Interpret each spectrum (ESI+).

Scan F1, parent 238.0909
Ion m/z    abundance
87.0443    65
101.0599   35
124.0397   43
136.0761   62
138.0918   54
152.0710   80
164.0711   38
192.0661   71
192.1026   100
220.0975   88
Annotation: Best ion formula, uncertain: C11H13N2O4+. What was isolated is the M+1 isotope of that ion. Collision energy 30.

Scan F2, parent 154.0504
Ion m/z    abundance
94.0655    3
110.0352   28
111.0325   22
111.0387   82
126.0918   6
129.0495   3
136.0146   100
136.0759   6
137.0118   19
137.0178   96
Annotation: Small ions: 110.0352 C4H4N3O+. Collision energy 40.

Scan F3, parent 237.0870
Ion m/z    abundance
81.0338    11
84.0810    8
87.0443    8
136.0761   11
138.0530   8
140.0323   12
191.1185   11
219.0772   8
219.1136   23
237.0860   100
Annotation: Best ion formula, uncertain: C11H13N2O4+. A better scan would help confirm this. Collision energy 30.

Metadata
Acquired on: Thermo Orbitrap Exploris 480
Preparation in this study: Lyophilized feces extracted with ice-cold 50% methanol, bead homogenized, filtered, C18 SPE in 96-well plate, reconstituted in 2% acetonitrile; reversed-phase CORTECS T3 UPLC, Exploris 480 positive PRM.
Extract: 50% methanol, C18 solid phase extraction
Material: feces
Clinical group: ME/CFS patient
Sample metadata: condition: MECFS; chromatography: Reversed phase; CORTECS UPLC T3 (50 x 2.1mm, 1.6um)
Title: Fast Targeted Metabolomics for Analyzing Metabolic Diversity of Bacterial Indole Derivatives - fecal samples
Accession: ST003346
